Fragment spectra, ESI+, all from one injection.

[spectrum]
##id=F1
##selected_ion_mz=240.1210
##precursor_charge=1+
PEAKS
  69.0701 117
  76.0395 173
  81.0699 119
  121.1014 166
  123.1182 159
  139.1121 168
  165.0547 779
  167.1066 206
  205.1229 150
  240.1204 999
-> Composition C10H19NNaO4+; not identified further. Another ion of the same compound would help confirm this. Observed at 2.6 min.

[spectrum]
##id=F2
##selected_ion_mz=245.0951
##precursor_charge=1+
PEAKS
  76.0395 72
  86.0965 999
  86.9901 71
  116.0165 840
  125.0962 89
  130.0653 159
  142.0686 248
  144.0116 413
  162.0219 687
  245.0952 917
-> Ion formula probably C10H17N2O3S+. Likely class: Carboxylic acids and derivatives. Confidence 0.65. Observed at 2.7 min.
Ranked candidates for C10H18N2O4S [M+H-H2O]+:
  CCCCC(=O)NC(CS)C(=O)NCC(=O)O (in silico): 0.12
  none of these: 0.88

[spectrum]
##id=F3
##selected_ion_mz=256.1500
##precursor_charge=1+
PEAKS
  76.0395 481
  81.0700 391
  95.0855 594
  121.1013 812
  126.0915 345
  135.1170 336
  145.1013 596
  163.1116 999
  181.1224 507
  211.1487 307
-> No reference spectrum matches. No confident formula. Low-mass fragments fit 135.1170 C10H15+, 76.0395 C2H6NO2+. Observed at 2.8 min.

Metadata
Sample origin: Mus musculus
Instrument: Q Exactive
Material: feces
Treatment: intermittent hypoxia and hypercapnia
Genotype: Ldlr knockout
Time: age 10.5 weeks
Method: RPLC positive mode Q Exactive
Health: obstructive sleep apnea model
Medium: high-fat diet
Project: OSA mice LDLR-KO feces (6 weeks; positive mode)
